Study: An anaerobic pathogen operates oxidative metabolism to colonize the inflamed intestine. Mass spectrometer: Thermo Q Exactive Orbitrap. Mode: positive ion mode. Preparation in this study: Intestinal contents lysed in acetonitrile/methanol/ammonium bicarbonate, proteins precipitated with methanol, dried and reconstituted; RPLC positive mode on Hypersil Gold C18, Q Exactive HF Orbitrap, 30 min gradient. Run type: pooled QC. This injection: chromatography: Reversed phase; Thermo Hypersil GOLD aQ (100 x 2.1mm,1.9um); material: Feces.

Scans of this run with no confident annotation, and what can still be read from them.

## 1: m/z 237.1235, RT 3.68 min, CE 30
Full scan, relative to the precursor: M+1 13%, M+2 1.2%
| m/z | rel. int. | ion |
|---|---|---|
| 120.0808 | 100 | C8H10N+ |
| 237.1234 | 14 | C12H17N2O3+ (precursor) |
Assignment: Likely formula C12H16N2O3 ([M+H]+, ion C12H17N2O3+). Likely class: Carboxylic acids and derivatives. A better scan would help confirm this.

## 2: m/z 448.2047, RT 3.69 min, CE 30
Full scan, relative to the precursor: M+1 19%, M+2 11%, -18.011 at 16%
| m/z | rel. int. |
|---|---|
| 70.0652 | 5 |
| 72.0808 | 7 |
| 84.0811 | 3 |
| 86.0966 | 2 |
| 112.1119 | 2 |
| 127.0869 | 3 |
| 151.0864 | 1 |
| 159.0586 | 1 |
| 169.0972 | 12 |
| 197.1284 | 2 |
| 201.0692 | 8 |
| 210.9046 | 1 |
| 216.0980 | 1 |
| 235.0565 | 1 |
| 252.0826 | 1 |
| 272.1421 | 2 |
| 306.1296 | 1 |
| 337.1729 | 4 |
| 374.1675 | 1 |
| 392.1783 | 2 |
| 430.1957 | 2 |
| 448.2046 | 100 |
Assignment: Mass differences fit H2O to 430.1957. Low-mass fragments fit 169.0972 C8H13N2O2+, 151.0864 C8H11N2O+, 127.0869 C6H11N2O+, 112.1119 C7H14N+, 86.0966 C5H12N+, 84.0811 C5H10N+, 72.0808 C4H10N+, 70.0652 C4H8N+. Possible markers: 86.0966 (leucine or isoleucine immonium), 84.0811 (lysine or pipecolate immonium), 70.0652 (proline immonium). Candidate ion formulas, none certain: C26H30N3O2S+ (86% of fragment height).

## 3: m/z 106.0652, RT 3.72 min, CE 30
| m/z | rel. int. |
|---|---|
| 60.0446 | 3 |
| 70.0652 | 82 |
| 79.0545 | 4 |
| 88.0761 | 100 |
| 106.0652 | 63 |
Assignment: Ion formula probably C7H8N+. The spectrum may be mixed.

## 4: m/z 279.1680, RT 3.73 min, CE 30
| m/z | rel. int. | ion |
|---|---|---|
| 70.0652 | 15 | C4H8N+ |
| 86.0969 | 5 | C5H12N+ |
| 91.0546 | 2 |  |
| 114.0549 | 4 | C5H8NO2+ |
| 116.0705 | 100 | C5H10NO2+ |
| 119.0492 | 5 | C8H7O+ |
| 136.0758 | 94 | C8H10NO+ |
| 147.0439 | 3 |  |
| 262.1073 | 8 |  |
Assignment: Ion formula probably C15H23N2O3+. The spectrum may be mixed.

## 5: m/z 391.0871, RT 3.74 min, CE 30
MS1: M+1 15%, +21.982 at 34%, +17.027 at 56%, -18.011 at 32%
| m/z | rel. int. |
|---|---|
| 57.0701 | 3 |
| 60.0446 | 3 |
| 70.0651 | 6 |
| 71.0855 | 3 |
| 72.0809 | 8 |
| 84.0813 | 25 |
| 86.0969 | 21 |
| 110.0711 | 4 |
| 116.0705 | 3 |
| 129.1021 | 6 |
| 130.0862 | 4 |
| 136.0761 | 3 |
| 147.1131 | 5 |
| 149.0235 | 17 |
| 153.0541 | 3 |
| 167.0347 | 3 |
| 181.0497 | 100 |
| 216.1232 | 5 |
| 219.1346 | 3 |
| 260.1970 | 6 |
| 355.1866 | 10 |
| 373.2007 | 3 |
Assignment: Low-mass fragments fit 129.1021 C6H13N2O+, 86.0969 C5H12N+, 84.0813 C5H10N+, 72.0809 C4H10N+, 70.0651 C4H8N+. Possible markers: 86.0969 (leucine or isoleucine immonium), 84.0813 (lysine or pipecolate immonium).

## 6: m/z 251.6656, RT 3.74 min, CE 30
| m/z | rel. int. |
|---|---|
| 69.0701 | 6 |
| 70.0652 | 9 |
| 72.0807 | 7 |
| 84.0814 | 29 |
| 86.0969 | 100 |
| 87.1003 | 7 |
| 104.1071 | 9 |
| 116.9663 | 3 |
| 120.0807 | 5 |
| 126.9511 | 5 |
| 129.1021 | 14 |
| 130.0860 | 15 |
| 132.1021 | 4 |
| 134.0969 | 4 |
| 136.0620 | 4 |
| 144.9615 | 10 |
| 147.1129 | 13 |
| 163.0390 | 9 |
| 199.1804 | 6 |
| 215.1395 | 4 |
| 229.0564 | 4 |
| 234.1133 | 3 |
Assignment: No confident match or formula. The spectrum may be mixed.

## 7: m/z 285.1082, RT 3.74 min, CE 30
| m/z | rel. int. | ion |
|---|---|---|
| 57.0700 | 3 |  |
| 70.0652 | 5 | C4H8N+ |
| 84.0813 | 100 | C5H10N+ |
| 86.0969 | 5 | C5H12N+ |
| 116.0704 | 2 |  |
| 130.0864 | 36 | C6H12NO2+ |
| 136.0762 | 2 |  |
| 140.0819 | 7 |  |
| 146.0603 | 8 | C9H8NO+ |
| 156.0810 | 60 | C11H10N+ |
| 168.0769 | 28 |  |
| 180.0653 | 5 | C9H10NO3+ |
| 182.0816 | 3 |  |
| 188.0707 | 36 | C11H10NO2+ |
| 205.0975 | 17 | C11H13N2O2+ |
| 208.0607 | 9 | C10H10NO4+ |
| 222.0757 | 2 |  |
| 225.0869 | 9 | C10H13N2O4+ |
| 232.0612 | 4 |  |
| 239.1390 | 3 |  |
| 240.1384 | 14 |  |
| 250.0712 | 11 | C12H12NO5+ |
Assignment: Ion formula probably C12H17N2O6+. Likely class: Carboxylic acids and derivatives. The spectrum may be mixed.

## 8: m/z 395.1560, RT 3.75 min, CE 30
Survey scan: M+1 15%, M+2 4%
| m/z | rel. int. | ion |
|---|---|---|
| 70.0289 | 7 | C3H4NO+ |
| 70.0653 | 5 | C4H8N+ |
| 72.0807 | 5 | C4H10N+ |
| 74.0235 | 5 | C2H4NO2+ |
| 84.0813 | 7 | C5H10N+ |
| 86.0968 | 8 | C5H12N+ |
| 87.0558 | 13 | C3H7N2O+ |
| 120.0808 | 78 | C8H10N+ |
| 130.0650 | 5 | C9H8N+ |
| 133.0608 | 74 | C4H9N2O3+ |
| 189.1028 | 9 | C11H13N2O+ |
| 217.0970 | 6 | C12H13N2O2+ |
| 218.0811 | 10 | C12H12NO3+ |
| 235.1077 | 100 | C12H15N2O3+ |
| 263.1028 | 38 | C13H15N2O4+ |
| 280.1293 | 5 | C13H18N3O4+ |
| 311.1602 | 27 | C15H23N2O5+ |
| 341.1724 | 5 |  |
| 359.1802 | 9 |  |
| 377.1919 | 6 |  |
| 378.1290 | 4 | C17H20N3O7+ |
| 395.1545 | 10 | C17H23N4O7+ (precursor) |
Assignment: Tentatively Asp-Phe-Asn, NC(=O)CC(NC(=O)C(Cc1ccccc1)NC(=O)C(N)CC(=O)O)C(=O)O or a related isomer (C17H22N4O7, [M+H]+). Likely class: Polypeptides.
Candidates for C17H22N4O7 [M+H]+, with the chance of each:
Asp-Phe-Asn, NC(=O)CC(NC(=O)C(Cc1ccccc1)NC(=O)C(N)CC(=O)O)C(=O)O, p=0.51
not listed, p=0.49

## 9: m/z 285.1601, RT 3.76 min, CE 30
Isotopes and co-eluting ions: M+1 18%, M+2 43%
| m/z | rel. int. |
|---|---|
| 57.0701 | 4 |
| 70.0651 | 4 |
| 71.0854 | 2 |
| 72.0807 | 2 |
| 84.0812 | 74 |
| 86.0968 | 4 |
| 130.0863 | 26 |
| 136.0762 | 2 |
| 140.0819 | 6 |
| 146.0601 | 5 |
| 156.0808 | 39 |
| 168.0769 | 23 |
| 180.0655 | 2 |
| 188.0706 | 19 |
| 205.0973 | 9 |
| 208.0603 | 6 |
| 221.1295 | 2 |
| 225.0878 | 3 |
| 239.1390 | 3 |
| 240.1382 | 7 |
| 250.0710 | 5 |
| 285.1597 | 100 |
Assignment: Mass differences fit CH3NO to 240.1382. Low-mass fragments fit 156.0808 C11H10N+, 86.0968 C5H12N+, 84.0812 C5H10N+, 70.0651 C4H8N+, 57.0701 C4H9+. Possible markers: 84.0812 (lysine or pipecolate immonium). Candidate ion formulas, none certain: C17H21N2O2+ (71% of fragment height).

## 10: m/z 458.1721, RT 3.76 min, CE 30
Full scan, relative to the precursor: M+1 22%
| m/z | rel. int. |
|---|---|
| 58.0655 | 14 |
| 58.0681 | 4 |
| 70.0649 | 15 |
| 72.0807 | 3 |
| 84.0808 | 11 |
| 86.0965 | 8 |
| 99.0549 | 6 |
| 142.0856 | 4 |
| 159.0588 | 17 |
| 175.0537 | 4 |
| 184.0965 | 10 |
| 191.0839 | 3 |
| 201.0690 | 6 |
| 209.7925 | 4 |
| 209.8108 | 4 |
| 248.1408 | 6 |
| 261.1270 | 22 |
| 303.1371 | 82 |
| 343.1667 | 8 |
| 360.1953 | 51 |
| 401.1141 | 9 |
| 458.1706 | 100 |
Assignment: Mass differences fit H3PO4 to 360.1953. Low-mass fragments fit 99.0549 C4H7N2O+, 86.0965 C5H12N+, 84.0808 C5H10N+, 70.0649 C4H8N+, 58.0655 C3H8N+. Possible markers: 70.0649 (proline immonium).

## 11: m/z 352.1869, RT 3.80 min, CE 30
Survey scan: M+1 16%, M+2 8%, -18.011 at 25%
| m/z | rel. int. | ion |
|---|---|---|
| 60.0447 | 6 | C2H6NO+ |
| 70.0653 | 17 | C4H8N+ |
| 72.0808 | 42 | C4H10N+ |
| 74.0605 | 5 | C3H8NO+ |
| 84.0446 | 5 | C4H6NO+ |
| 84.0812 | 27 | C5H10N+ |
| 86.0971 | 16 | C5H12N+ |
| 110.0718 | 6 | C5H8N3+ |
| 116.0705 | 6 | C5H10NO2+ |
| 128.0706 | 4 | C6H10NO2+ |
| 129.1025 | 12 | C6H13N2O+ |
| 136.0758 | 100 | C8H10NO+ |
| 145.0966 | 4 |  |
| 173.0919 | 4 |  |
| 189.1234 | 8 | C8H17N2O3+ |
| 190.1240 | 4 |  |
| 235.1443 | 81 | C13H19N2O2+ |
| 263.1393 | 52 | C14H19N2O3+ |
Assignment: Tentatively Tyr-Val-Ala, CC(NC(=O)C(NC(=O)C(N)Cc1ccc(O)cc1)C(C)C)C(=O)O or a related isomer (C17H25N3O5, [M+H]+).
Candidates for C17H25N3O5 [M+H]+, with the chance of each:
Tyr-Val-Ala, CC(NC(=O)C(NC(=O)C(N)Cc1ccc(O)cc1)C(C)C)C(=O)O, p=0.13
Tyr-Ala-Val, CC(NC(=O)C(N)Cc1ccc(O)cc1)C(=O)NC(C(=O)O)C(C)C, p=0.12
Val-Tyr-Ala, CC(NC(=O)C(Cc1ccc(O)cc1)NC(=O)C(N)C(C)C)C(=O)O, p=0.03
not listed, p=0.72

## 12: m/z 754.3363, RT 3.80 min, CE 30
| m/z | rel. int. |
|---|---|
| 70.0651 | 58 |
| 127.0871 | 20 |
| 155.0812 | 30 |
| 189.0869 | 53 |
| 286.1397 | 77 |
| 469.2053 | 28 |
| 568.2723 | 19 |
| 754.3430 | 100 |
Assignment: Low-mass fragments fit 127.0871 C6H11N2O+, 70.0651 C4H8N+. Possible markers: 70.0651 (proline immonium). Candidate ion formulas, none certain: C39H52N3O10S+ (100% of fragment height).

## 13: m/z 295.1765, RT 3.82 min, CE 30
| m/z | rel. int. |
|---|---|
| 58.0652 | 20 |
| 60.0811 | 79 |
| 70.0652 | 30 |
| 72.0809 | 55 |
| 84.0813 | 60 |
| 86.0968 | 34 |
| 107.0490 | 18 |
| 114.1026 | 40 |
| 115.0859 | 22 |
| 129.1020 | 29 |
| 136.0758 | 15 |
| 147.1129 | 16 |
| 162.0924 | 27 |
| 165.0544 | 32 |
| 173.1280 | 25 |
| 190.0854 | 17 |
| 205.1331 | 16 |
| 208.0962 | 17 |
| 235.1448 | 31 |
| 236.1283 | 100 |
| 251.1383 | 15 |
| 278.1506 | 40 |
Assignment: Mass differences fit NH3 to 278.1506. Candidate ion formulas, none certain: C14H23N4O3+ (91% of fragment height). The first would be C14H22N4O3 as [M+H]+. Under C14H23N4O3+: assigned ions: 278.1506 C14H20N3O3+, 251.1383 C13H19N2O3+, 236.1283 C13H18NO3+, 235.1448 C13H19N2O2+, 208.0962 C11H14NO3+, 205.1331 C12H17N2O+, 173.1280 C8H17N2O2+, 165.0544 C9H9O3+, 162.0924 C10H12NO+, 147.1129 C6H15N2O2+, 136.0758 C8H10NO+, 129.1020 C6H13N2O+, 115.0859 C5H11N2O+, 114.1026 C5H12N3+, 107.0490 C7H7O+, 86.0968 C5H12N+, 84.0813 C5H10N+, 72.0809 C4H10N+, 70.0652 C4H8N+, 60.0811 C3H10N+, 58.0652 C3H8N+. The spectrum may be mixed.

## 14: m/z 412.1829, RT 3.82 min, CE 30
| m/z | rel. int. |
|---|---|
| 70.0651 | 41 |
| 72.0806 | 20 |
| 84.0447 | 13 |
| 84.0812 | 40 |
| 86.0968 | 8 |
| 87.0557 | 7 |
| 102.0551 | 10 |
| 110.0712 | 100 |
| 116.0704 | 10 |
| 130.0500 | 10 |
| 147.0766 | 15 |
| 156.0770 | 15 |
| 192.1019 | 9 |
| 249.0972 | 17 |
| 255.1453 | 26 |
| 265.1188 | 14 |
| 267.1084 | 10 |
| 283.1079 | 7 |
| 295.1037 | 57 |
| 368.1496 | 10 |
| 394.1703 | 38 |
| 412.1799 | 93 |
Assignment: Candidate ion formulas, none certain: C17H26N5O7+ (90% of fragment height). The first would be C17H25N5O7 as [M+H]+. Under C17H26N5O7+: assigned ions: 295.1037 C12H15N4O5+, 283.1079 C16H15N2O3+, 267.1084 C11H15N4O4+, 265.1188 C13H17N2O4+, 255.1453 C11H19N4O3+, 249.0972 C10H17O7+, 192.1019 C11H14NO2+, 156.0770 C6H10N3O2+, 147.0766 C5H11N2O3+, 130.0500 C5H8NO3+, 116.0704 C5H10NO2+, 110.0712 C5H8N3+, 102.0551 C4H8NO2+, 87.0557 C3H7N2O+, 86.0968 C5H12N+, 84.0812 C5H10N+, 84.0447 C4H6NO+, 72.0806 C4H10N+, 70.0651 C4H8N+. The spectrum may be mixed.

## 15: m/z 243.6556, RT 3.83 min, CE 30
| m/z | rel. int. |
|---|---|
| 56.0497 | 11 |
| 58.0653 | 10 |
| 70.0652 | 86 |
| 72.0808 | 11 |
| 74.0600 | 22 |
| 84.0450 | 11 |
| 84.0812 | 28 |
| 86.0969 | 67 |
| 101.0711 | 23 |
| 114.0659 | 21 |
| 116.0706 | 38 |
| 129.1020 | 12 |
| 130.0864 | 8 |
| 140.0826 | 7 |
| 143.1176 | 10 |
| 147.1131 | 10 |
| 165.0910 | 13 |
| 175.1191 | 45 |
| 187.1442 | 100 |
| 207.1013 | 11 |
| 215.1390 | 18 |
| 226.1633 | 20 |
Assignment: Unassigned. The spectrum may be mixed.

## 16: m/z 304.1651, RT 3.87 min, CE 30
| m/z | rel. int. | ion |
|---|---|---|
| 69.0699 | 4 |  |
| 70.0653 | 7 | C4H8N+ |
| 74.0599 | 6 | C3H8NO+ |
| 84.0813 | 16 | C5H10N+ |
| 86.0969 | 71 | C5H12N+ |
| 88.0396 | 5 | C3H6NO2+ |
| 110.0715 | 4 |  |
| 116.0706 | 5 | C5H10NO2+ |
| 130.0864 | 5 | C6H12NO2+ |
| 133.0762 | 10 | C8H9N2+ |
| 155.1178 | 4 |  |
| 172.0397 | 8 | C10H6NO2+ |
| 183.1127 | 6 | C9H15N2O2+ |
| 187.1445 | 7 |  |
| 189.1233 | 4 |  |
| 191.1026 | 11 |  |
| 201.1236 | 100 | C9H17N2O3+ |
| 215.1391 | 11 | C10H19N2O3+ |
| 229.1183 | 30 |  |
| 262.1549 | 5 | C14H20N3O2+ |
| 287.0650 | 8 |  |
| 304.1657 | 88 | C16H22N3O3+ (precursor) |
Assignment: Likely formula C16H21N3O3 ([M+H]+, ion C16H22N3O3+). A better scan would help confirm this. The spectrum may be mixed.
Candidates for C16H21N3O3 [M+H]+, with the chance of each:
NC(CCCCNCC(=O)c1c[nH]c2ccccc12)C(=O)O (in silico), p=0.15
not listed, p=0.85

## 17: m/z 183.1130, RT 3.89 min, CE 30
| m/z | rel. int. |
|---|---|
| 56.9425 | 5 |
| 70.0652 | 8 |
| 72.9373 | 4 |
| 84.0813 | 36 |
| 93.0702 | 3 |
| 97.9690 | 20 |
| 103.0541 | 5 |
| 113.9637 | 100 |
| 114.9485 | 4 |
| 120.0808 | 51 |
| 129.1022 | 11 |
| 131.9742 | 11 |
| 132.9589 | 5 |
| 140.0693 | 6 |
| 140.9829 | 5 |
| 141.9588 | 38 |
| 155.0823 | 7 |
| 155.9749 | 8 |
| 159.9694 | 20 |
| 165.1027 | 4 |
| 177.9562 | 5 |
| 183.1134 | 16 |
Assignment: Ion formula probably C9H15N2O2+. This spectrum alone may not be enough to confirm it. Some main peaks are unassigned, so the spectrum may be mixed. The spectrum may be mixed.

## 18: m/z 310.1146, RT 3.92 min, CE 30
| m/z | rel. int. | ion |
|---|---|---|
| 56.0498 | 5 | C3H6N+ |
| 70.0650 | 10 | C4H8N+ |
| 72.0807 | 10 | C4H10N+ |
| 81.0336 | 3 |  |
| 84.0813 | 18 | C5H10N+ |
| 86.0968 | 9 | C5H12N+ |
| 99.0439 | 3 |  |
| 110.0711 | 4 | C5H8N3+ |
| 116.0703 | 6 | C5H10NO2+ |
| 117.0545 | 7 | C5H9O3+ |
| 120.0802 | 3 |  |
| 129.1021 | 8 | C6H13N2O+ |
| 130.0862 | 7 | C6H12NO2+ |
| 133.8532 | 3 |  |
| 147.1126 | 6 |  |
| 152.0570 | 20 | C5H6N5O+ |
| 164.0706 | 9 | C9H10NO2+ |
| 165.1131 | 4 |  |
| 194.0674 | 100 | C7H8N5O2+ |
| 215.0582 | 3 |  |
| 264.0617 | 4 | C11H10N3O5+ |
| 274.0921 | 5 |  |
Assignment: Likely formula C12H15N5O5 ([M+H]+, ion C12H16N5O5+).

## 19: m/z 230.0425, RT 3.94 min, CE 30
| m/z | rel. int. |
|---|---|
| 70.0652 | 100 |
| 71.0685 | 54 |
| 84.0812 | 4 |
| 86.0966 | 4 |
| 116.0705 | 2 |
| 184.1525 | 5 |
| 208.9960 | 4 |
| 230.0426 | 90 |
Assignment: Composition C10H9NNaO4+; not identified further. Another ion of the same compound would help confirm this. The spectrum may be mixed.

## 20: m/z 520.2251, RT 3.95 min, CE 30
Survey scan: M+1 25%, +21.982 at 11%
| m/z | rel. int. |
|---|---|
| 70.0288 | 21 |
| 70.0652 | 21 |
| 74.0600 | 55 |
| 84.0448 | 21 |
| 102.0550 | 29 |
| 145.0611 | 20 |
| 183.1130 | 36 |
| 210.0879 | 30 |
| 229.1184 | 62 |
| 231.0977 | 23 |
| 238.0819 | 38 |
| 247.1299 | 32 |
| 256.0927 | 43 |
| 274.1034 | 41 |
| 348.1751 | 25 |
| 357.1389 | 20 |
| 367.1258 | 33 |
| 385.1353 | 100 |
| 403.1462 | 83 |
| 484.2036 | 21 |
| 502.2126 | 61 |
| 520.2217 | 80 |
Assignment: Mass differences fit 2 H2O to 484.2036. Low-mass fragments fit 145.0611 C5H9N2O3+, 102.0550 C4H8NO2+, 84.0448 C4H6NO+, 74.0600 C3H8NO+, 70.0652 C4H8N+, 70.0288 C3H4NO+. Possible markers: 84.0448 (glutamate or glutamine fragment), 70.0652 (proline immonium).

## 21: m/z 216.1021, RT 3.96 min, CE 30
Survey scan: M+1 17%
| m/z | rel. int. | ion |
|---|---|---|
| 70.0652 | 6 | C4H8N+ |
| 93.0702 | 3 |  |
| 96.0446 | 29 | C5H6NO+ |
| 101.0235 | 2 |  |
| 116.0707 | 4 |  |
| 121.0648 | 100 | C8H9O+ |
| 162.1079 | 3 |  |
| 170.0811 | 4 |  |
| 198.0762 | 30 |  |
| 216.1025 | 48 | C13H14NO2+ (precursor) |
Assignment: Likely formula C13H13NO2 ([M+H]+, ion C13H14NO2+).
Candidates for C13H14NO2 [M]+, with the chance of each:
Oc1ccc(CC[n+]2cccc(O)c2)cc1 (in silico), p=0.19
not listed, p=0.81

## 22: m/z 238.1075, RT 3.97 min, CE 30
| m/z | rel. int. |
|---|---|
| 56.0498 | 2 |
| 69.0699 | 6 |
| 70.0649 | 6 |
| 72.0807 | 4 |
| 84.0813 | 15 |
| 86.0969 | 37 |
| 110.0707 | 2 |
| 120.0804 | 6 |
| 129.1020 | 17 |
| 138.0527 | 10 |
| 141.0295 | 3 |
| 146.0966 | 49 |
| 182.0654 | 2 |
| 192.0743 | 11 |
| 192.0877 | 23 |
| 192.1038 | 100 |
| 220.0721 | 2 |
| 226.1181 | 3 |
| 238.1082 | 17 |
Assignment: Likely formula C12H15NO4 ([M+H]+, ion C12H16NO4+). The spectrum may be mixed.
